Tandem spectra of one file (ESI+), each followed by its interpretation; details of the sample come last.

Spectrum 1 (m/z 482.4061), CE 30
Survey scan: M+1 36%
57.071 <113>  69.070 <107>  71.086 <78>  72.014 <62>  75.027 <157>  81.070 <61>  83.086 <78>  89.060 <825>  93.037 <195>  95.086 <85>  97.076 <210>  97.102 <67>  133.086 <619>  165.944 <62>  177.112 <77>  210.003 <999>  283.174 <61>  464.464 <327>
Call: By mass alone: 133.086 C6H13O3+, 97.102 C7H13+, 97.076 C5H9N2+, 95.086 C7H11+, 89.060 C4H9O2+, 83.086 C6H11+, 81.070 C6H9+. Formula: undetermined. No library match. tR 1308 s.

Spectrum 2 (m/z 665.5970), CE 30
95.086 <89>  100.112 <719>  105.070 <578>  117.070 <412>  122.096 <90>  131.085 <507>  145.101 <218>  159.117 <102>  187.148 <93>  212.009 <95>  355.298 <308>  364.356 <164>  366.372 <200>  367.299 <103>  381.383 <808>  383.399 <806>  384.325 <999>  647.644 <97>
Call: By mass alone: 159.117 C12H15+, 145.101 C11H13+, 131.085 C10H11+, 122.096 C8H12N+, 117.070 C9H9+, 105.070 C8H9+, 100.112 C6H14N+, 95.086 C7H11+. Formula: undetermined. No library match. The spectrum may be mixed. tR 1309 s.

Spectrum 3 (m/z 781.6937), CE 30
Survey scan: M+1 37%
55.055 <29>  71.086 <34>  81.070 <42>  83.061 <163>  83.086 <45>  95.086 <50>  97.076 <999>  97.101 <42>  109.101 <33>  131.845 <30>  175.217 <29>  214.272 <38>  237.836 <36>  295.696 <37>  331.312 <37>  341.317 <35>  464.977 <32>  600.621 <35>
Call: By mass alone: 97.076 C5H9N2+, 95.086 C7H11+, 83.061 C4H7N2+. Formula: undetermined. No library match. tR 1311 s.

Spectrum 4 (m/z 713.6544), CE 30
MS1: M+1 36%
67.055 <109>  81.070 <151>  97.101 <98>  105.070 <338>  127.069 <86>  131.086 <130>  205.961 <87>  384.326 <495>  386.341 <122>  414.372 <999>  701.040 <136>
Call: By mass alone: 131.086 C10H11+, 105.070 C8H9+, 97.101 C7H13+, 81.070 C6H9+, 67.055 C5H7+. Formula: undetermined. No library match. tR 1309 s.

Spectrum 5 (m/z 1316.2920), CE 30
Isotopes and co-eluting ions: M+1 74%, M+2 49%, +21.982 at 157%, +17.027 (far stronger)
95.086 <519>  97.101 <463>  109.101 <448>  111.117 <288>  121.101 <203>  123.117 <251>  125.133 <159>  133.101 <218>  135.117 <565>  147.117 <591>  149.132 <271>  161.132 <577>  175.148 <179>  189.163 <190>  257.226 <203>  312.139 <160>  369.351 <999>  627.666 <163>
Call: By mass alone: 161.132 C12H17+, 149.132 C11H17+, 147.117 C11H15+, 135.117 C10H15+, 133.101 C10H13+, 125.133 C9H17+, 123.117 C9H15+, 121.101 C9H13+, 111.117 C8H15+, 109.101 C8H13+, 97.101 C7H13+, 95.086 C7H11+. Formula: undetermined. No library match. tR 1310 s.

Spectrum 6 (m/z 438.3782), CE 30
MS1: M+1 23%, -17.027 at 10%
51.989 <47>  57.070 <97>(C4H9+)  89.060 <999>  91.055 <141>(C7H7+)  98.028 <51>  107.070 <61>(C4H11O3+)  130.891 <48>  133.064 <107>(C9H9O+)  133.086 <695>  137.083 <49>  142.136 <54>  151.096 <65>(C6H15O4+)  177.112 <130>  239.148 <216>(C10H23O6+)  242.975 <52>  244.095 <59>  277.870 <51>  380.714 <59>
Call: C23H52NO6+; most likely C23H48O6 as [M+NH4]+. No structure assigned. Estimated probability 0.90. tR 1308 s.
Structure candidates for C23H48O6 [M+NH4]+, most likely first: 2-[2-[2-[2-(2-tridecoxyethoxy)ethoxy]ethoxy]ethoxy]ethanol, CCCCCCCCCCCCCOCCOCCOCCOCCOCCO 0.19 | CCCCCCCCCCCC(C)OCCOCCOCCOCCOCCO (in silico) 0.13 | something else 0.68

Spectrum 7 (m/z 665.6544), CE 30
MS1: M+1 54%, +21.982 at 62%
83.086 <102>(C6H11+)  95.086 <85>(C7H11+)  100.112 <728>(C6H14N+)  105.070 <581>(C8H9+)  117.070 <423>(C9H9+)  122.097 <91>(C8H12N+)  131.085 <437>(C10H11+)  145.101 <210>(C11H13+)  187.148 <98>(C14H19+)  201.164 <131>(C15H21+)  355.299 <259>(C25H39O+)  364.357 <191>(C24H46NO+)  366.372 <177>(C24H48NO+)  367.299 <111>  381.383 <799>  383.399 <739>  384.325 <999>  647.642 <123>
Call: C42H85N2O3+; most likely C42H84N2O3 as [M+H]+. No structure assigned. Estimated probability 0.78. tR 1311 s.
Structure candidates for C42H84N2O3 [M+H]+, most likely first: CCCCCCCCCCCCCCCCCC(=O)NCCCCCCNC(=O)CCCCCCCCCCC(O)CCCCCC (in silico) 0.11 | something else 0.89

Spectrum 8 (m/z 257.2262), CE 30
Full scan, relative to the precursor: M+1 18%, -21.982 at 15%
81.070 <99>(C6H9+)  83.086 <60>(C6H11+)  84.950 <65>  95.086 <132>(C7H11+)  109.101 <151>(C8H13+)  121.101 <106>(C9H13+)  123.117 <71>(C9H15+)  133.101 <62>(C10H13+)  135.117 <174>(C10H15+)  142.087 <71>  147.117 <196>(C11H15+)  161.132 <256>(C12H17+ loss of C7H12)  161.881 <62>  175.148 <251>(C13H19+ loss of C6H10)  179.006 <121>  201.164 <87>(C15H21+ loss of C4H8)  211.933 <561>  257.226 <999>(C19H29+ precursor)
Call: Tentative composition C19H29+. Estimated probability 0.68. tR 1311 s.
Structure candidates, most likely first: CC12CCCC=C1CCC1C2=CCC2(C)CCCC12 as [M+H]+ 0.11 | CC12CCCC=C1CCC1C2CCC2(C)C(O)CCC12 as [M+H-H2O]+ 0.07 | something else 0.82

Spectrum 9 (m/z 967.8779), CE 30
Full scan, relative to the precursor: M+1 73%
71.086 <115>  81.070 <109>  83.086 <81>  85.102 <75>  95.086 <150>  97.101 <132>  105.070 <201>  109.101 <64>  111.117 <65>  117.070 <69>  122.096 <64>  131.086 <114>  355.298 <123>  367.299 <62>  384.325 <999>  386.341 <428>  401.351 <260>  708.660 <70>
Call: By mass alone: 131.086 C10H11+, 122.096 C8H12N+, 117.070 C9H9+, 111.117 C8H15+, 109.101 C8H13+, 105.070 C8H9+, 97.101 C7H13+, 95.086 C7H11+, 85.102 C6H13+, 83.086 C6H11+, 81.070 C6H9+, 71.086 C5H11+. Formula: undetermined. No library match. tR 1310 s.

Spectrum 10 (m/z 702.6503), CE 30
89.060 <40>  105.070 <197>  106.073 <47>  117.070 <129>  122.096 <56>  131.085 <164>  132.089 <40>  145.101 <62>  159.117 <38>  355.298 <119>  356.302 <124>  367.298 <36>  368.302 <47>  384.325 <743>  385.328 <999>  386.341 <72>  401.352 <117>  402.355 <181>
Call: By mass alone: 145.101 C11H13+, 131.085 C10H11+, 122.096 C8H12N+, 117.070 C9H9+, 105.070 C8H9+. Formula: undetermined. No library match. The spectrum may be mixed. tR 1310 s.

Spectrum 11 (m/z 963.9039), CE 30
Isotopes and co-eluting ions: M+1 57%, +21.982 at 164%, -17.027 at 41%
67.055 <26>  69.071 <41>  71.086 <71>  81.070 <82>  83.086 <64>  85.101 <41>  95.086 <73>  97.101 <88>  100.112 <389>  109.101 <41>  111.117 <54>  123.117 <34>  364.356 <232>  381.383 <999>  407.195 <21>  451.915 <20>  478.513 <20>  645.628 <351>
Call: By mass alone: 111.117 C8H15+, 100.112 C6H14N+, 97.101 C7H13+, 95.086 C7H11+, 83.086 C6H11+, 81.070 C6H9+, 71.086 C5H11+. Formula: undetermined. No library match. tR 1310 s.

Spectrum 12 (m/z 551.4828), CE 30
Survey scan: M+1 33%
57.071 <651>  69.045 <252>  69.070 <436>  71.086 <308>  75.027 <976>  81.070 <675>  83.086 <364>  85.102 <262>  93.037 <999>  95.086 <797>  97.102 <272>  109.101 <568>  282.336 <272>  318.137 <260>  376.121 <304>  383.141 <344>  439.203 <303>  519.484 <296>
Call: By mass alone: 109.101 C8H13+, 97.102 C7H13+, 95.086 C7H11+, 85.102 C6H13+, 83.086 C6H11+, 81.070 C6H9+, 69.070 C5H9+. Formula: undetermined. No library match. tR 1311 s.

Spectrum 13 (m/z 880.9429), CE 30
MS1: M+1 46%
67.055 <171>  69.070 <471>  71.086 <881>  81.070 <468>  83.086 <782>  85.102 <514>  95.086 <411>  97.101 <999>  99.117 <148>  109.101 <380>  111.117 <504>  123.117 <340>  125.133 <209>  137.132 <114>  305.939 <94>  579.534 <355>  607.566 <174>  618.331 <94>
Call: By mass alone: 137.132 C10H17+, 125.133 C9H17+, 123.117 C9H15+, 111.117 C8H15+, 109.101 C8H13+, 99.117 C7H15+, 97.101 C7H13+, 95.086 C7H11+, 85.102 C6H13+, 83.086 C6H11+, 81.070 C6H9+, 71.086 C5H11+, 69.070 C5H9+. Formula: undetermined. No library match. tR 1312 s.

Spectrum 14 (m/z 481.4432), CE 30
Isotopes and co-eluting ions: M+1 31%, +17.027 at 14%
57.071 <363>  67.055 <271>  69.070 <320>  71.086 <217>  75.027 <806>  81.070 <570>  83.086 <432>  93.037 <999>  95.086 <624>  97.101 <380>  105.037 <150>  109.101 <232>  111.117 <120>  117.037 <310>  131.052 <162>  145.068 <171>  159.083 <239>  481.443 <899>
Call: By mass alone: 111.117 C8H15+, 109.101 C8H13+, 97.101 C7H13+, 95.086 C7H11+, 83.086 C6H11+, 81.070 C6H9+, 71.086 C5H11+, 69.070 C5H9+, 67.055 C5H7+. Ranked ion formulas (unconfirmed): C31H61OS+ (81% of fragment height). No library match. tR 1307 s.

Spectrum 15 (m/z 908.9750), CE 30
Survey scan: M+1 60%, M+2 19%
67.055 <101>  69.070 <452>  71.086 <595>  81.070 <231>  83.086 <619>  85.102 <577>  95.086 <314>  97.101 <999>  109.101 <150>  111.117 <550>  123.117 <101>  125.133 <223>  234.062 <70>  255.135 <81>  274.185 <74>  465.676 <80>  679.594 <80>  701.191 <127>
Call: By mass alone: 125.133 C9H17+, 123.117 C9H15+, 111.117 C8H15+, 109.101 C8H13+, 97.101 C7H13+, 95.086 C7H11+, 85.102 C6H13+, 83.086 C6H11+, 81.070 C6H9+, 71.086 C5H11+, 69.070 C5H9+, 67.055 C5H7+. Formula: undetermined. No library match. tR 1307 s.

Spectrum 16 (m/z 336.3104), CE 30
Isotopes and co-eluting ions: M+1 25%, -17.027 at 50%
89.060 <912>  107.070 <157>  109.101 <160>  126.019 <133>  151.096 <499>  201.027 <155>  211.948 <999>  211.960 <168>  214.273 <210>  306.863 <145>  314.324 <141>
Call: Tentative composition C18H42NO4+. A better scan would help confirm this. tR 1311 s.

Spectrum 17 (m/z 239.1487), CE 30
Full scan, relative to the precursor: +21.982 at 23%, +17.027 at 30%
59.050 <436>(C3H7O+)  64.083 <69>  80.106 <59>  88.928 <57>  89.060 <999>(C4H9O2+)  97.035 <55>  105.034 <556>(C7H5O+)  133.086 <355>(C6H13O3+)  163.075 <685>  213.750 <305>
Call: Tentatively pentaethylene glycol, OCCOCCOCCOCCOCCO or a related isomer (C10H22O6, [M+H]+). Estimated probability 0.61. tR 1310 s.
Structure candidates for C10H22O6 [M+H]+, most likely first: pentaethylene glycol, OCCOCCOCCOCCOCCO 0.26 | something else 0.74

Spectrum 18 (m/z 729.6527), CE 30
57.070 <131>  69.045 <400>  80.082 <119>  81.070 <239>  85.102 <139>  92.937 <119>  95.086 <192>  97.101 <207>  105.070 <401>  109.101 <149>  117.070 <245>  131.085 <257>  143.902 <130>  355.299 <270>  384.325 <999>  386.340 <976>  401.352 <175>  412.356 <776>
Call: By mass alone: 131.085 C10H11+, 117.070 C9H9+, 109.101 C8H13+, 105.070 C8H9+, 97.101 C7H13+, 95.086 C7H11+, 85.102 C6H13+, 81.070 C6H9+, 69.045 C3H5N2+. Formula: undetermined. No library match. tR 1308 s.

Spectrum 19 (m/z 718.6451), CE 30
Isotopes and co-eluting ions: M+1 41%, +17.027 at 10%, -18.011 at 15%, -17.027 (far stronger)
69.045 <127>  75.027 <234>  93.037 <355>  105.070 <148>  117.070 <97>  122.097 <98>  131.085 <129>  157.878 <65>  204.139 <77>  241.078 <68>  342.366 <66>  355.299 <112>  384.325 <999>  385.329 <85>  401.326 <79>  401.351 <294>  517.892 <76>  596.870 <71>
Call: By mass alone: 131.085 C10H11+, 122.097 C8H12N+, 117.070 C9H9+, 105.070 C8H9+, 69.045 C3H5N2+. Formula: undetermined. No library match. tR 1309 s.

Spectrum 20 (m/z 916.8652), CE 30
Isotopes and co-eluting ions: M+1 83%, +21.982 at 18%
67.055 <335>(C5H7+)  69.070 <687>(C5H9+)  71.086 <999>(C5H11+)  75.027 <201>  81.070 <443>(C6H9+)  83.086 <642>(C6H11+)  85.102 <667>(C6H13+)  93.037 <170>  95.086 <423>(C7H11+)  97.101 <770>(C7H13+)  109.101 <317>(C8H13+)  111.117 <367>(C8H15+)  123.117 <126>(C9H15+)  125.132 <120>(C9H17+)  137.133 <130>(C10H17+)  210.074 <110>  211.041 <529>  211.054 <599>
Call: Tentative composition C59H114NO5+. tR 1308 s.

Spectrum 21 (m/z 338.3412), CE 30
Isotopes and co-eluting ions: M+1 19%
57.071 <145>(C4H9+)  67.055 <114>(C5H7+)  69.070 <184>(C5H9+)  77.915 <114>  83.086 <303>(C6H11+)  97.101 <301>(C7H13+)  109.101 <154>(C8H13+)  111.117 <118>(C8H15+)  114.092 <126>(C6H12NO+)  121.101 <116>(C9H13+)  123.117 <197>(C9H15+)  139.112 <120>(C9H15O+)  149.132 <115>(C11H17+)  211.958 <999>  219.086 <156>  297.301 <120>  321.315 <176>(C22H41O+ loss of NH3)  338.343 <157>(C22H44NO+ precursor)
Call: Ion formula C22H44NO+; adduct and structure open. Estimated probability 0.91. tR 1311 s.

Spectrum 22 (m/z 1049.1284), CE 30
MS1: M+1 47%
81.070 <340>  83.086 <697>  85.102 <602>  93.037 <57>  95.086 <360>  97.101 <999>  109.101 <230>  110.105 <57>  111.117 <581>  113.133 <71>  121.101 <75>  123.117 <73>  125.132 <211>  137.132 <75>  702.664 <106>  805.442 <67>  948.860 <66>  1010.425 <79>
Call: By mass alone: 137.132 C10H17+, 125.132 C9H17+, 123.117 C9H15+, 121.101 C9H13+, 113.133 C8H17+, 111.117 C8H15+, 109.101 C8H13+, 97.101 C7H13+, 95.086 C7H11+, 85.102 C6H13+, 83.086 C6H11+, 81.070 C6H9+. Formula: undetermined. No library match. tR 1312 s.

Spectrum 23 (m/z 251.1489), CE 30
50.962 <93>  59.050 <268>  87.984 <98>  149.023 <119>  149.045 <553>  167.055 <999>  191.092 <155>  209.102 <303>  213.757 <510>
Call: Reads as siloxane background ion. Estimated probability 0.95. tR 1310 s.

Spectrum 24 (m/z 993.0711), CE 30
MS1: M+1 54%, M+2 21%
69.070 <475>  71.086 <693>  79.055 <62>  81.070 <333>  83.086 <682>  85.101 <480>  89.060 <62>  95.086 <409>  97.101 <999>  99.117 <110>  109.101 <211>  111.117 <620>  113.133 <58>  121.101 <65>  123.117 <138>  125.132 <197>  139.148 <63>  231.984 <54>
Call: By mass alone: 139.148 C10H19+, 125.132 C9H17+, 123.117 C9H15+, 121.101 C9H13+, 113.133 C8H17+, 111.117 C8H15+, 109.101 C8H13+, 99.117 C7H15+, 97.101 C7H13+, 95.086 C7H11+, 89.060 C4H9O2+, 85.101 C6H13+, 83.086 C6H11+, 81.070 C6H9+, 79.055 C6H7+, 71.086 C5H11+, 69.070 C5H9+. Formula: undetermined. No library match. tR 1310 s.

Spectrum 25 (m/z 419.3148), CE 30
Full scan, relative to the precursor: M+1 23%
57.071 <568>(C4H9+)  69.071 <179>(C5H9+)  71.086 <999>(C5H11+)  83.086 <174>(C6H11+)  85.102 <459>(C6H13+)  90.902 <123>  147.858 <136>  149.023 <640>(C8H5O3+)  161.839 <154>  272.142 <148>  369.305 <147>  379.096 <133>  405.671 <145>
Call: C26H43O4+; most likely C26H42O4 as [M+H]+. No structure assigned. Estimated probability 0.94. tR 1312 s.
Structure candidates for C26H42O4 [M+H]+, most likely first: Diisononyl phthalate, CC(C)CCCCCCOC(=O)c1ccccc1C(=O)OCCCCCCC(C)C 0.30 | Bis(3,5,5-trimethylhexyl) phthalate, CC(CCOC(=O)c1ccccc1C(=O)OCCC(C)CC(C)(C)C)CC(C)(C)C 0.08 | Maxacalcitol, C=C1C(=CC=C2CCCC3(C)C2CCC3C(C)OCCC(C)(C)O)CC(O)CC1O 0.06 | bis(2,4-dimethylheptyl) benzene-1,2-dicarboxylate, CCCC(C)CC(C)COC(=O)c1ccccc1C(=O)OCC(C)CC(C)CCC 0.04 | CC(C)CCCCCCCOC(=O)c1ccccc1C(=O)OCCCCCC(C)C 0.03 | something else 0.49

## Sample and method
Acquired on: Thermo Q Exactive HF-X Orbitrap
Method: reversed phase C30, polarity switching
Run type: pooled QC
Sample: material: Blood (plasma); sec fraction: QC Pool; chromatography: Reversed phase; Thermo Accucore C30 (150 x 2.1 mm, 2.6 µm); sample source: Plasma VLDL Fraction
Title: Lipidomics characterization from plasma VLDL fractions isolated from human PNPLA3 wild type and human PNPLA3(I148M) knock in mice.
